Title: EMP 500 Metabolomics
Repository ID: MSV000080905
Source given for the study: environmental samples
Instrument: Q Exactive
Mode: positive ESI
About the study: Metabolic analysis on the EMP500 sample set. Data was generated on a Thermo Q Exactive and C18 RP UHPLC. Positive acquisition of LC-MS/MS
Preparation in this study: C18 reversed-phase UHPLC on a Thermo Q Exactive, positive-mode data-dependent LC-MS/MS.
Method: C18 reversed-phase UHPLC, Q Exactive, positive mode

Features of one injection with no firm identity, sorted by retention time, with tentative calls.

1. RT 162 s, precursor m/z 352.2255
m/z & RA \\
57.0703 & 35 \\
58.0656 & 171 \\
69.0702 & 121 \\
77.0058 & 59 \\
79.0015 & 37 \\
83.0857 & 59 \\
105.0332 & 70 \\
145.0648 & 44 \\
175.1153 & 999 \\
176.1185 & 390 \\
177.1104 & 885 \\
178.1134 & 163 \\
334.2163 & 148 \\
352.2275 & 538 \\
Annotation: Precursor loses H2O to 334.2163. Small ions: 83.0857 C6H11+, 69.0702 C5H9+, 58.0656 C3H8N+.

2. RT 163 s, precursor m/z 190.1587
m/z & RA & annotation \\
57.0704 & 286 & C4H9+ \\
64.9861 & 197 &  \\
69.0702 & 474 & C5H9+ \\
77.0058 & 534 &  \\
79.0016 & 348 &  \\
81.0701 & 644 & C6H9+ \\
82.0733 & 186 &  \\
83.0857 & 722 & C6H11+ \\
95.0855 & 466 & C7H11+ (C6H9N lost) \\
97.1012 & 183 & C7H13+ (C6H7N lost) \\
134.0965 & 273 & C9H12N+ (C4H8 lost) \\
137.1326 & 230 & C10H17+ (C3H3N lost) \\
148.1121 & 413 & C10H14N+ (C3H6 lost) \\
190.1595 & 999 & precursor \\
Annotation: Best ion formula, uncertain: C13H20N+. Confidence 0.78.
Chance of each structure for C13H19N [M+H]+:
4-[(E)-5-isocyanopent-4-en-2-yl]-1-methylcyclohexene, [C-]#[N+]C=CCC(C)C1CC=C(C)CC1: 0.10
CC(C)=C1CCC(C)CC1C=CC#N: 0.07
CC1=C(C)CC2(C#N)CCCCC2C1: 0.05
4-methyl-1-pent-3-ynylcyclohexane-1-carbonitrile, CC#CCCC1(C#N)CCC(C)CC1: 0.04
something else: 0.74

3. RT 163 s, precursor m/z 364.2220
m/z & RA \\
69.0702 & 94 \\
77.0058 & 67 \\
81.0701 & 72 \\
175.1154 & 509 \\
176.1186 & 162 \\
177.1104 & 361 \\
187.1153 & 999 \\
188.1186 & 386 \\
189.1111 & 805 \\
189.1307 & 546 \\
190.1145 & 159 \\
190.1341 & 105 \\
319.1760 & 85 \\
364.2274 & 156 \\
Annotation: Best ion formula, uncertain: C19H30N3O4+. This spectrum alone may not be enough to confirm it. Much of the strong signal is not assigned to this ion.

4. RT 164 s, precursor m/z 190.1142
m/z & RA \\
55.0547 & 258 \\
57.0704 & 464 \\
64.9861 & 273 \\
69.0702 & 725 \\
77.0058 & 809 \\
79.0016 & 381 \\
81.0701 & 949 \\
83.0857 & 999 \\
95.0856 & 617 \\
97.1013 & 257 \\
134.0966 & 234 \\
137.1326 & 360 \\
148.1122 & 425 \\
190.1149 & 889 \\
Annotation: Unknown.

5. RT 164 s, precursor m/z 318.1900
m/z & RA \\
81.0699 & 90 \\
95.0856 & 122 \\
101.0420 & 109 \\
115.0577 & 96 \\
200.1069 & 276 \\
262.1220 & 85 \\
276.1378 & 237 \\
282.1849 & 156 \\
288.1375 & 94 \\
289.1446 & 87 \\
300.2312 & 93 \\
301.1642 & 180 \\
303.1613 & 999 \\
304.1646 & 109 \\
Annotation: Precursor loses NH3 to 301.1642. Small ions: 95.0856 C7H11+, 81.0699 C6H9+.

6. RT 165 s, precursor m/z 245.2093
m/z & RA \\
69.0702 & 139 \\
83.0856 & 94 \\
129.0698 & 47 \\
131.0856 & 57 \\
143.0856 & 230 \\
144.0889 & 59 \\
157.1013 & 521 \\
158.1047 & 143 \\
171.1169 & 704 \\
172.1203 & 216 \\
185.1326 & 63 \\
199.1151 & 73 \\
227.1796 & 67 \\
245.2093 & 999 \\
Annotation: Ion formula C17H26N+; adduct and structure open. The selected precursor is its M+1 isotope peak. Confidence 0.93.

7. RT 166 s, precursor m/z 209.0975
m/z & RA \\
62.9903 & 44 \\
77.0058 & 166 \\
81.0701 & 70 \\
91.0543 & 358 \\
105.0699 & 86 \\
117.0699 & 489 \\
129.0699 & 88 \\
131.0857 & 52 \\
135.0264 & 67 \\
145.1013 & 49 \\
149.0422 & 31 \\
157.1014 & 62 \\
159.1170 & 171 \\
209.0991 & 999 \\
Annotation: Small ions: 159.1170 C12H15+, 145.1013 C11H13+, 131.0857 C10H11+, 129.0699 C10H9+, 117.0699 C9H9+, 91.0543 C7H7+. Commonly read as 91.0543 (benzyl or tropylium), though other structures fit.

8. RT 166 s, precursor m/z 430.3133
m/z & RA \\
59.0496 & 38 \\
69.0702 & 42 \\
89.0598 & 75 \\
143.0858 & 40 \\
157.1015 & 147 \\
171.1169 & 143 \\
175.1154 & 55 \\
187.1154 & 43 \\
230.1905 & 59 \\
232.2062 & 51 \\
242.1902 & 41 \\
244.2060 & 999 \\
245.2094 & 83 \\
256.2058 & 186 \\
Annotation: Small ions: 171.1169 C13H15+, 157.1015 C12H13+, 89.0598 C4H9O2+. Formula candidates: C27H44NOS+ (score 0.10, explains 81%).

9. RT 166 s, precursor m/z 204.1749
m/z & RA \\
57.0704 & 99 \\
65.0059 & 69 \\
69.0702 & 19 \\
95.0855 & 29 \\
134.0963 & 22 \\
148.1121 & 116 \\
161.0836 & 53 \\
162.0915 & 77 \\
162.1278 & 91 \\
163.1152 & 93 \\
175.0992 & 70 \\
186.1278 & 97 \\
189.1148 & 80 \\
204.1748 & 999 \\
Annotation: Best ion formula, uncertain: C14H22N+.

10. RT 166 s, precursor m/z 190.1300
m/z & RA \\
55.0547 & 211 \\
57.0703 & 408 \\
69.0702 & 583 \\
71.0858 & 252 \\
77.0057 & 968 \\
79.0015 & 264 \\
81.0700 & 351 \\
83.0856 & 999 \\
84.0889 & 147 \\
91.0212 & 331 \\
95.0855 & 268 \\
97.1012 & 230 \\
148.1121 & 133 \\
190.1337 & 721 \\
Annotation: Small ions: 97.1012 C7H13+, 95.0855 C7H11+, 83.0856 C6H11+, 81.0700 C6H9+, 71.0858 C5H11+, 69.0702 C5H9+, 57.0703 C4H9+, 55.0547 C4H7+.

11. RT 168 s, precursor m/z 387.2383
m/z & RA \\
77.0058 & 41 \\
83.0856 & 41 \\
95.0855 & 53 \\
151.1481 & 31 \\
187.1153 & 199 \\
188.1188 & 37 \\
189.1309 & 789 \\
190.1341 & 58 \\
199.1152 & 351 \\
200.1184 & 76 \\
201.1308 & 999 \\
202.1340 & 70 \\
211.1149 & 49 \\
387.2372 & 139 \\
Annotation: Best ion formula, uncertain: C20H35O7+. This ion alone may not settle the call. Much of the strong signal is not assigned to this ion.

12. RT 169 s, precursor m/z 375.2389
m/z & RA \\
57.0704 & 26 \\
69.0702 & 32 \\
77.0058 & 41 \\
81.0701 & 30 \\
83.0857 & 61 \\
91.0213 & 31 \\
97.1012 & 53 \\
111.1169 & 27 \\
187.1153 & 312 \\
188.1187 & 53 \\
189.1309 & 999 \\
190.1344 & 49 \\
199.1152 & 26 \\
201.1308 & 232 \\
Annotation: Small ions: 97.1012 C7H13+, 83.0857 C6H11+. Formula candidates: C20H39O2S2+ (score 0.28, explains 100%).

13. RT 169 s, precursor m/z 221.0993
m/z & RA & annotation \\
81.0700 & 72 & C6H9+ \\
87.0264 & 56 & C4H7S+ \\
95.0856 & 120 & C7H11+ \\
109.1012 & 67 & C8H13+ \\
129.0700 & 147 & C10H9+ (C3H8OS lost) \\
143.0885 & 192 &  \\
145.0683 & 117 & C7H13OS+ (C6H4 lost) \\
145.1013 & 68 & C11H13+ (C2H4OS lost) \\
157.1042 & 110 &  \\
159.0840 & 179 &  \\
159.1169 & 54 & C12H15+ (CH2OS lost) \\
171.1169 & 231 & C13H15+ (H2OS lost) \\
175.1153 & 215 &  \\
221.0997 & 999 & precursor \\
Annotation: Ion formula C13H17OS+; adduct and structure open. This scan alone may not settle the call. Confidence 0.96.

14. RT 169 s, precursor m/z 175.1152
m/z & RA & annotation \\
55.0547 & 42 & C4H7+ \\
57.0704 & 113 & C4H9+ \\
62.9903 & 280 & CH3OS+ \\
69.0702 & 387 & C5H9+ \\
71.0858 & 107 & C5H11+ \\
73.0109 & 17 & C3H5S+ \\
77.0058 & 75 & C2H5OS+ (C7H14 lost) \\
81.0700 & 38 & C6H9+ (C3H10OS lost) \\
83.0857 & 109 & C6H11+ (C3H8OS lost) \\
87.0264 & 20 & C4H7S+ (C5H12O lost) \\
101.0420 & 17 & C5H9S+ (C4H10O lost) \\
105.0370 & 20 & C4H9OS+ (C5H10 lost) \\
111.1169 & 56 & C8H15+ (CH4OS lost) \\
175.1153 & 999 & precursor \\
Annotation: C9H19OS+; most likely C9H18OS as [M+H]+. No structure assigned. Confidence 0.76.

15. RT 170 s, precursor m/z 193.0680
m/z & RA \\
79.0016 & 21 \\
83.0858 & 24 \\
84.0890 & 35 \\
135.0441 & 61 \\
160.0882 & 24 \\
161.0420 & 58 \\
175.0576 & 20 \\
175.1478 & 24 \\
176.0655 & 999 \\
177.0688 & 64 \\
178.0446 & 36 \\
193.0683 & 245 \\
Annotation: Formula candidates: C11H13OS+ (score 0.88, explains 60%).
